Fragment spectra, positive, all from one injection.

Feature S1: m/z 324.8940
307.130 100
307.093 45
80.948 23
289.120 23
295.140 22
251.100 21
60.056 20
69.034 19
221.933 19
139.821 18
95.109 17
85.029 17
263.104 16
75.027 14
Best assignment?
Likely inorganic or metal-containing ion. A better scan would help confirm this. Retention 0.8 min.

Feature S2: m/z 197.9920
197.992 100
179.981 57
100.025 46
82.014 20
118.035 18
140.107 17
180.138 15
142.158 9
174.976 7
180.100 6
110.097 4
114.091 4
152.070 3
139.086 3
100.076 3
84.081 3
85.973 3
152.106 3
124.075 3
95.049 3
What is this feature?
Losses from the precursor: H2O to 179.981, SO3 to 118.035. No formula scored well. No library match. Retention 0.8 min.

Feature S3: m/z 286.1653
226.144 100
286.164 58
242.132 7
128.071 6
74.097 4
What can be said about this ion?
Ion formula probably C14H24NO5+. A better scan would help confirm this. Retention 0.9 min.
Peak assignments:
  74.097 = C4H12N+
  128.071 = C6H10NO2+
  226.144 = C12H20NO3+
  286.164 = C14H24NO5+ precursor

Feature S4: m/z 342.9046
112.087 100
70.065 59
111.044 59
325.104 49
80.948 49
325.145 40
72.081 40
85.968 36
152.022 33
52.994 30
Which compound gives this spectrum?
Likely inorganic or metal-containing ion. A better scan would help confirm this. Retention 0.8 min.

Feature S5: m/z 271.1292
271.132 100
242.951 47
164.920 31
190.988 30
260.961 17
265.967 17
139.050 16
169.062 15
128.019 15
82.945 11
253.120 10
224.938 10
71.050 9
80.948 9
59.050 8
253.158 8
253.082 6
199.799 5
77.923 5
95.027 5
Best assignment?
Losses from the precursor: H2O to 253.120. Small ions: 169.062 C7H9N2O3+, 139.050 C6H7N2O2+, 71.050 C4H7O+. No formula scored well. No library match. Retention 0.8 min.

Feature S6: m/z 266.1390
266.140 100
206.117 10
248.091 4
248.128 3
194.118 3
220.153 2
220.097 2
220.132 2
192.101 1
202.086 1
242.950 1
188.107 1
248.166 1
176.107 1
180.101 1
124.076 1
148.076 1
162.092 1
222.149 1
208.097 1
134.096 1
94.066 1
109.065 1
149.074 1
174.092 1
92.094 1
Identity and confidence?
The ion is C14H20NO4+. A better scan would help confirm this. Retention 0.8 min.

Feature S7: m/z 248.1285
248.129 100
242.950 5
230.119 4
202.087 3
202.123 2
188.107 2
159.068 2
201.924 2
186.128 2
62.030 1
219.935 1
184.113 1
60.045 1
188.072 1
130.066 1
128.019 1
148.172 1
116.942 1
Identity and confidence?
Ion formula probably C14H18NO3+. A better scan would help confirm this. Retention 0.9 min.
Peak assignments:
  60.045 = C2H6NO+
  130.066 = C9H8N+
  159.068 = C10H9NO+•
  184.113 = C13H14N+
  186.128 = C13H16N+
  188.072 = C11H10NO2+
  188.107 = C12H14NO+
  202.087 = C12H12NO2+
  202.123 = C13H16NO+
  230.119 = C14H16NO2+
  248.129 = C14H18NO3+ precursor

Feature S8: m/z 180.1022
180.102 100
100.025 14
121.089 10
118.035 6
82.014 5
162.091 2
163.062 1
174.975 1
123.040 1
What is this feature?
The ion is C10H14NO2+. A better scan would help confirm this. Retention 0.8 min.

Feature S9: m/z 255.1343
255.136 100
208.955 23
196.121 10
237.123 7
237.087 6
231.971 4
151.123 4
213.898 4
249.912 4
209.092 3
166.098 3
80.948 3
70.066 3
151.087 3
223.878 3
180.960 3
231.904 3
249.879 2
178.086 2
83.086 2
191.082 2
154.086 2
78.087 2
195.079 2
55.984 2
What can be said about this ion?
Losses from the precursor: H2O to 237.123, C2H6O to 209.092. Small ions: 151.123 C9H15N2+, 151.087 C8H11N2O+, 83.086 C6H11+, 70.066 C4H8N+. No formula scored well. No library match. Retention 0.8 min.

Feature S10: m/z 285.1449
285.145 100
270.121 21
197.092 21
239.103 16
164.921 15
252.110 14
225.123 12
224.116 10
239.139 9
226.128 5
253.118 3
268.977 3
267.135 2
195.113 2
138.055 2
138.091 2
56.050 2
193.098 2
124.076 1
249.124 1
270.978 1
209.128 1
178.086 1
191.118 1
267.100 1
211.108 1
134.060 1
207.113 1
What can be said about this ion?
Likely Palythene, CC=CNC1=C(OC)C(=NCC(=O)O)CC(O)(CO)C1 (C13H20N2O5, [M+H]+). Likely class: Carboxylic acids and derivatives. Retention 0.8 min.
Peak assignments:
  56.050 = C3H6N+
  124.076 = C7H10NO+
  134.060 = C8H8NO+
  138.055 = C7H8NO2+
  138.091 = C8H12NO+
  178.086 = C10H12NO2+
  191.118 = C11H15N2O+
  193.098 = C10H13N2O2+
  195.113 = C10H15N2O2+
  197.092 = C9H13N2O3+
  207.113 = C11H15N2O2+
  211.108 = C10H15N2O3+
  224.116 = C11H16N2O3+•
  225.123 = C11H17N2O3+ (*N=C1CC(O)(CO)CC(NC=CC)=C1OC)
  239.103 = C11H15N2O4+
  239.139 = C12H19N2O3+
  249.124 = C13H17N2O3+
  252.110 = C12H16N2O4+•
  267.135 = C13H19N2O4+
  270.121 = C12H18N2O5+•
  285.145 = C13H21N2O5+ precursor
Chance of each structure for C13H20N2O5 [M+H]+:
  Palythene, CC=CNC1=C(OC)C(=NCC(=O)O)CC(O)(CO)C1, p=74%
  something else, p=26%

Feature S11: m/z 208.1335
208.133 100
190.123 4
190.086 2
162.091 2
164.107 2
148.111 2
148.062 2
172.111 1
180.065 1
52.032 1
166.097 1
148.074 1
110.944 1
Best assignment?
The ion is C12H18NO2+. Retention 0.9 min.

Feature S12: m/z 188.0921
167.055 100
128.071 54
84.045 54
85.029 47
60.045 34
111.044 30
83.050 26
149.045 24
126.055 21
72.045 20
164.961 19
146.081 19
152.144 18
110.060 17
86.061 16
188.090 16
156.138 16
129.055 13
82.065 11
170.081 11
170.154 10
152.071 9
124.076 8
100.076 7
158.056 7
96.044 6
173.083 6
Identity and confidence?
The ion is C8H14NO4+. Likely class: Organooxygen compounds. Retention 0.9 min.
Peak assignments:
  60.045 = C2H6NO+
  72.045 = C3H6NO+
  82.065 = C5H8N+
  83.050 = C5H7O+
  84.045 = C4H6NO+
  85.029 = C4H5O2+
  86.061 = C4H8NO+
  96.044 = C5H6NO+
  100.076 = C5H10NO+
  110.060 = C6H8NO+
  111.044 = C6H7O2+
  124.076 = C7H10NO+
  126.055 = C6H8NO2+
  128.071 = C6H10NO2+
  129.055 = C6H9O3+
  146.081 = C6H12NO3+
  152.071 = C8H10NO2+
  170.081 = C8H12NO3+
Chance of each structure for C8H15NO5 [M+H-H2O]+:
  2-(Acetylamino)-2,6-Dideoxy-Alpha-Galactopyranose, CC(=O)NC1C(O)OC(C)C(O)C1O, p=30%
  3-acetamido-3,6-dideoxy-glucose, CC(=O)NC1C(O)C(C)OC(O)C1O, p=17%
  something else, p=53%

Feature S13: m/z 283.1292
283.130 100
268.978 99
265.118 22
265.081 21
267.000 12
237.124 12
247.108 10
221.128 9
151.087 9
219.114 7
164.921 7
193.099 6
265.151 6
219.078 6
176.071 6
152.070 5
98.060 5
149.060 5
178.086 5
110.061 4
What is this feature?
Ion formula probably C13H19N2O5+. Another ion of the same compound would help confirm this. Retention 0.9 min.

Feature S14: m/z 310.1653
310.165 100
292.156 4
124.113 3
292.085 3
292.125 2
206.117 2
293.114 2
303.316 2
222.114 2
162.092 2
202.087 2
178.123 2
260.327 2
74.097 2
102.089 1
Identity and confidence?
Ion formula probably C16H24NO5+. A better scan would help confirm this. Retention 0.9 min.
Peak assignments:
  74.097 = C4H12N+
  124.113 = C8H14N+
  162.092 = C10H12NO+
  178.123 = C11H16NO+
  206.117 = C12H16NO2+
  222.114 = C12H16NO3+
  292.156 = C16H22NO4+
  310.165 = C16H24NO5+ precursor

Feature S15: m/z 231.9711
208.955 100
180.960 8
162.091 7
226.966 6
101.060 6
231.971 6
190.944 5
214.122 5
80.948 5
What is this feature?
Likely inorganic or metal-containing ion. Retention 0.8 min.

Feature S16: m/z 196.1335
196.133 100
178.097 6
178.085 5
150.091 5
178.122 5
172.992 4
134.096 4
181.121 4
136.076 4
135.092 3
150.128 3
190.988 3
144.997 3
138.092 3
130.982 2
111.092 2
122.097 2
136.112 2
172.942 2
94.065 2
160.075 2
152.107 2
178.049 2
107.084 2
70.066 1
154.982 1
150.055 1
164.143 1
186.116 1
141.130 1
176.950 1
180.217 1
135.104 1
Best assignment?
Ion formula probably C11H18NO2+. Retention 0.8 min.

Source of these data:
Source given for the study: environmental samples
Instrument: Q Exactive HF
Preparation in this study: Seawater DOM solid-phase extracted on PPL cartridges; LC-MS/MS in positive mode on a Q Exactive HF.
This injection: material: seawater dissolved organic matter; setting: ocean cast 36; method: LC-MS/MS positive mode, Q Exactive HF; extract: PPL solid-phase extraction
Dataset: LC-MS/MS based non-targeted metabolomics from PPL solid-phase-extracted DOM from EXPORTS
